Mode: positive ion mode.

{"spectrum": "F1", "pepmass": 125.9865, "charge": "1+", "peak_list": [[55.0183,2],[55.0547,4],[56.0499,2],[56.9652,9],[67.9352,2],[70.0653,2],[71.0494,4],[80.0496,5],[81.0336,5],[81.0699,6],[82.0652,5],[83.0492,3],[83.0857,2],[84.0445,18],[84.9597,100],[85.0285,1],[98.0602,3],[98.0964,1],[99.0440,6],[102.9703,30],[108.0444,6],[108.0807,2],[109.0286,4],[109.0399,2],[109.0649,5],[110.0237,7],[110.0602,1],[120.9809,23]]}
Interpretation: Likely calcium adduct ion: CaC3H4NO2+. (p = 0.65). Eluted at 2.0 min.

{"spectrum": "F2", "pepmass": 171.1493, "charge": "1+", "peak_list": [[55.0547,9,"C4H7+"],[57.0342,4,"C3H5O+"],[60.0452,4,"C2H6NO+"],[67.0550,5,"C5H7+"],[69.0707,5,"C5H9+"],[70.0660,9,"C4H8N+"],[72.0446,52,"C3H6NO+"],[72.0810,10,"C4H10N+"],[83.0855,19,"C6H11+"],[84.0810,13,"C5H10N+"],[86.0965,18,"C5H12N+"],[89.0710,81,"C3H9N2O+"],[97.1013,11,"C7H13+"],[107.9515,4],[109.1024,5,"C8H13+"],[110.0714,8],[111.0451,4],[112.0770,4],[122.0193,11],[125.0963,6,"C8H13O+"],[125.9629,6],[126.0929,5],[130.0878,4],[130.9666,8],[143.1196,6],[148.9770,25],[150.0141,19],[171.1492,100,"precursor"]]}
Interpretation: [M+H]+ of C9H18N2O; best candidate, uncertain: 3-Cyclohexyl-1,1-dimethylurea, CN(C)C(=O)NC1CCCCC1. (p = 0.60). Eluted at 2.1 min.
Possible structures for C9H18N2O [M+H]+ (probability): 60% 3-Cyclohexyl-1,1-dimethylurea, CN(C)C(=O)NC1CCCCC1 | 40% none of these

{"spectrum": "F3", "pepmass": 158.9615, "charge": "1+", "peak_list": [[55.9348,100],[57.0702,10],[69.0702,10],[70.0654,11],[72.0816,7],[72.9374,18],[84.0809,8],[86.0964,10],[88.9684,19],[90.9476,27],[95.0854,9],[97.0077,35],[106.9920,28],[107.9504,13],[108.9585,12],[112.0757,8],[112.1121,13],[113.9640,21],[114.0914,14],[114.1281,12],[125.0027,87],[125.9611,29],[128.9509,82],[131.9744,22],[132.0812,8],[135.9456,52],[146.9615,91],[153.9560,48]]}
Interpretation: Likely inorganic or metal-containing ion. (p = 0.80). Eluted at 2.1 min.

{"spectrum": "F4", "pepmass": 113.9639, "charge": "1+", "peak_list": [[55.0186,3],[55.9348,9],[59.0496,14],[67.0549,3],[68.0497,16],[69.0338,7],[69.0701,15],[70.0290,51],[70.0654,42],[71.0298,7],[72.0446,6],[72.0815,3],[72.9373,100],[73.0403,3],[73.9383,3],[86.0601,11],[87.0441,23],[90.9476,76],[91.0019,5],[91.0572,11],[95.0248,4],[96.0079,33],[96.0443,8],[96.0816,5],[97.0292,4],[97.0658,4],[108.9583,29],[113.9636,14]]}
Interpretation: Likely iron adduct ion: FeC2H4NO+. (p = 0.97). Eluted at 2.1 min.

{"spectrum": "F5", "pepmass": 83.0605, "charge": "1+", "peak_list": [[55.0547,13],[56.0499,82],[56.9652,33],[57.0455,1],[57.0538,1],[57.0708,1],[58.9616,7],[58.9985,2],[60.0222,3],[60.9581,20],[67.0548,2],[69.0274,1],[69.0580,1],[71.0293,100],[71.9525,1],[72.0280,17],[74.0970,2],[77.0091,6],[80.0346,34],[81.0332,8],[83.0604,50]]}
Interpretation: Ion formula C4H7N2+; adduct and structure open. A better scan would help confirm this. Much of the strong signal is not assigned to this ion. Eluted at 2.1 min.

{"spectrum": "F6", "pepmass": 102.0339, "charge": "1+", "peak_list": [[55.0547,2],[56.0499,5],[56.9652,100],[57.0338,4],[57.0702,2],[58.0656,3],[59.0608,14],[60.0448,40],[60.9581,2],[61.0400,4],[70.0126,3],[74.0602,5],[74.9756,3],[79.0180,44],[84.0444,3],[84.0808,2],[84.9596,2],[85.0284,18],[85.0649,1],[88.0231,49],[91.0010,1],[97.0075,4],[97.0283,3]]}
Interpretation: Not annotated. Eluted at 2.2 min.

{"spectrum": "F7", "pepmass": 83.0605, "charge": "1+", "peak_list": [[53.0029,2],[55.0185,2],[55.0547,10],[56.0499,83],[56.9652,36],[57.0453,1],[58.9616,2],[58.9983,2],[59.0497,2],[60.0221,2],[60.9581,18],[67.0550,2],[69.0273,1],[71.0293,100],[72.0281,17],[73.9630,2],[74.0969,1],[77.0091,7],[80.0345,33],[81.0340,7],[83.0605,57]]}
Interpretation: Ion formula C4H7N2+; adduct and structure open. A better scan would help confirm this. Much of the strong signal is not assigned to this ion. Eluted at 2.3 min.

{"spectrum": "F8", "pepmass": 635.3408, "charge": "1+", "peak_list": [[70.0654,100,"C4H8N+"],[71.0687,4],[72.0810,2],[84.0445,2],[86.0964,28,"C5H12N+"],[87.0998,2],[98.0600,3],[120.0808,2],[126.0551,6,"C6H8NO2+"],[167.1179,2],[181.0972,2],[183.1494,5,"C10H19N2O+"],[195.1131,4,"C10H15N2O2+"],[199.1077,5,"C9H15N2O3+"],[209.0916,2],[211.1441,5,"C11H19N2O2+"],[213.1231,1],[217.1182,43],[218.1215,5],[294.1794,2],[296.1594,8,"C14H22N3O4+"],[297.1614,2],[314.1700,75,"C14H24N3O5+"],[315.1731,13],[391.2337,4],[419.2288,4],[427.2549,5,"C20H35N4O6+"],[617.3286,2]]}
Interpretation: Likely formula C30H46N6O9 ([M+H]+, ion C30H47N6O9+). (p = 0.78). Eluted at 2.3 min.
Possible structures for C30H46N6O9 [M+H]+ (probability): 12% CC(C)CC(NC(=O)C1CCCN1C(=O)C1CCC(=O)N1)C(=O)N1CCCC1C(=O)N1CCCC1C(=O)NC(C(=O)O)C(C)O (in silico) | 88% none of these

{"spectrum": "F9", "pepmass": 164.0705, "charge": "1+", "peak_list": [[91.0542,2],[93.0699,2],[95.0491,1],[108.0808,1],[116.9664,2],[119.0858,1],[120.0446,2],[120.0809,8,"C8H10N+"],[131.0493,3],[136.0760,100,"C8H10NO+"],[137.0795,12],[139.9824,4],[140.0707,4],[141.9789,2],[142.9671,2],[148.0395,2],[148.0867,1],[164.0705,30,"precursor"]]}
Interpretation: [M+H-H2O]+ of C9H11NO3; a weak lead is Tyrosine, NC(Cc1ccc(O)cc1)C(=O)O or something close to it. A better scan would help confirm this. (p = 0.51). Eluted at 2.4 min.

{"spectrum": "F10", "pepmass": 234.1491, "charge": "1+", "peak_list": [[56.9652,20],[59.0495,6,"C3H7O+"],[84.0816,3,"C5H10N+"],[86.0966,4,"C5H12N+"],[105.0700,4,"C8H9+"],[109.1013,6,"C8H13+"],[116.0021,5],[120.0811,5,"C8H10N+"],[148.0758,18,"C9H10NO+"],[150.0933,3],[155.1067,6,"C9H15O2+"],[162.0372,13],[164.1072,4,"C10H14NO+"],[173.1198,5,"C12H15N+•"],[176.1070,20,"C11H14NO+"],[187.1482,4],[188.1099,4],[190.1255,3],[191.0816,8],[192.1022,3,"C11H14NO2+"],[192.1385,24,"C12H18NO+"],[193.1427,3],[201.1139,5,"C13H15NO+•"],[216.1382,25,"C14H18NO+"],[217.1006,10],[217.1412,6],[218.1541,9],[234.1487,100,"precursor"]]}
Interpretation: Ion formula probably C14H20NO2+. (p = 0.70). Eluted at 2.5 min.

{"spectrum": "F11", "pepmass": 336.1928, "charge": "1+", "peak_list": [[70.0654,26,"C4H8N+"],[72.0810,15,"C4H10N+"],[84.0446,5,"C4H6NO+"],[84.0808,9,"C5H10N+"],[86.0965,100,"C5H12N+"],[87.1006,6],[110.0714,6,"C5H8N3+"],[116.0708,5,"C5H10NO2+"],[120.0809,71,"C8H10N+"],[121.0843,8],[124.0758,9,"C7H10NO+"],[132.1020,10,"C6H14NO2+"],[136.0622,7],[136.0775,7],[139.0502,6,"C6H7N2O2+"],[139.1119,9,"C9H15O+"],[143.1180,24,"C7H15N2O+"],[148.0636,5],[156.1383,7,"C9H18NO+"],[166.0863,23,"C9H12NO2+"],[171.1155,14],[177.1023,53,"C10H13N2O+"],[178.1060,7],[202.1233,6,"C13H16NO+"],[204.1243,11,"C9H18NO4+"],[205.0977,8,"C11H13N2O2+"],[214.1074,5,"C10H16NO4+"],[223.1075,11,"C11H15N2O3+"]]}
Interpretation: [M+H]+ of C17H25N3O4; a weak lead is Leu-Gly-Phe, CC(C)CC(N)C(=O)NCC(=O)NC(Cc1ccccc1)C(=O)O or something close to it. (p = 0.51). Eluted at 2.5 min.
Possible structures for C17H25N3O4 [M+H]+ (probability): 14% Leu-Gly-Phe, CC(C)CC(N)C(=O)NCC(=O)NC(Cc1ccccc1)C(=O)O | 6% Ile-Gly-Phe, CCC(C)C(N)C(=O)NCC(=O)NC(Cc1ccccc1)C(=O)O | 5% Gly-Leu-Phe, CC(C)CC(NC(=O)CN)C(=O)NC(Cc1ccccc1)C(=O)O | 75% none of these

{"spectrum": "F12", "pepmass": 178.1227, "charge": "1+", "peak_list": [[55.0551,2],[56.9654,3],[58.0655,20,"C3H8N+"],[70.0659,2],[76.0222,4],[81.0707,2],[84.0813,3,"C5H10N+"],[88.0215,13],[91.0543,15,"C7H7+"],[93.0702,3,"C7H9+"],[95.0861,2],[105.0711,6,"C8H9+"],[110.0725,2],[119.0493,50,"C8H7O+"],[119.0869,5],[120.0537,5],[120.0816,2],[121.0660,2],[133.1014,12,"C10H13+"],[143.0871,2],[145.0300,2],[147.0460,5],[151.1135,4],[155.9766,4],[161.0613,2],[161.0961,8,"C11H13O+"],[162.0562,2],[178.1227,100,"precursor"]]}
Interpretation: Likely formula C11H15NO ([M+H]+, ion C11H16NO+). (p = 0.82). Eluted at 2.5 min.

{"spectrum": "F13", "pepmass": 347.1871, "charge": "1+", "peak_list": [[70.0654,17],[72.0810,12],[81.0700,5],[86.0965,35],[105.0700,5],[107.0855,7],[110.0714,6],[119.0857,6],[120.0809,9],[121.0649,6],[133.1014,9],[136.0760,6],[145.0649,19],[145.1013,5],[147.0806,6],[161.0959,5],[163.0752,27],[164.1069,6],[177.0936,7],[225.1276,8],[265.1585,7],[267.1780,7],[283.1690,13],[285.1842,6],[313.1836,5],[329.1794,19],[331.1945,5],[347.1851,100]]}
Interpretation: Small ions: 145.1013 C11H13+, 133.1014 C10H13+, 120.0809 C8H10N+, 119.0857 C9H11+, 107.0855 C8H11+, 105.0700 C8H9+, 86.0965 C5H12N+, 81.0700 C6H9+, 72.0810 C4H10N+, 70.0654 C4H8N+. Commonly read as 120.0809 (phenylalanine immonium), 86.0965 (leucine or isoleucine immonium), 70.0654 (proline immonium), though other structures fit. Eluted at 2.6 min.

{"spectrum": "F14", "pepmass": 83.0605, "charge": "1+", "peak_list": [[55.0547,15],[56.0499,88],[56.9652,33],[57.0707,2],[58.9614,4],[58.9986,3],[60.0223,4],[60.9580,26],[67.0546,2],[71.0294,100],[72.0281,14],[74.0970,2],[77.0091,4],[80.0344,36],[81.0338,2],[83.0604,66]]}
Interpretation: Ion formula C4H7N2+; adduct and structure open. A better scan would help confirm this. Much of the strong signal is not assigned to this ion. Eluted at 2.6 min.

{"spectrum": "F15", "pepmass": 171.1494, "charge": "1+", "peak_list": [[55.0547,10,"C4H7+"],[60.0452,4,"C2H6NO+"],[67.0550,5,"C5H7+"],[69.0707,6,"C5H9+"],[70.0660,4,"C4H8N+"],[72.0446,52,"C3H6NO+"],[79.0550,3,"C6H7+"],[81.0707,4,"C6H9+"],[83.0856,18,"C6H11+"],[84.0817,5,"C5H10N+"],[86.0965,17,"C5H12N+"],[89.0709,83,"C3H9N2O+"],[93.0706,4,"C7H9+"],[95.0497,3],[107.0859,3],[107.9515,2],[109.1024,5,"C8H13+"],[111.0815,5,"C7H11O+"],[112.0764,3],[122.0207,10],[125.9628,4],[126.0928,4],[130.9682,6],[143.0865,2],[143.1190,3],[148.9772,21],[150.0143,24],[171.1492,100,"precursor"]]}
Interpretation: [M+H]+ of C9H18N2O; best candidate, uncertain: 3-Cyclohexyl-1,1-dimethylurea, CN(C)C(=O)NC1CCCCC1. (p = 0.61). Eluted at 2.6 min.
Possible structures for C9H18N2O [M+H]+ (probability): 61% 3-Cyclohexyl-1,1-dimethylurea, CN(C)C(=O)NC1CCCCC1 | 39% none of these

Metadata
Sample origin: Mus musculus
Mass spectrometer: Q Exactive
Run details: treatment: air (control); genotype: Ldlr knockout; medium: high-fat diet; material: feces; method: RPLC positive mode Q Exactive; health: healthy; time: age 15 weeks
Dataset: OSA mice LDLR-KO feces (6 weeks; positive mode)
Keywords: sleep apnea, atherosclerosis, gut microbiome, gut metabolome, metabolic diseases
MassIVE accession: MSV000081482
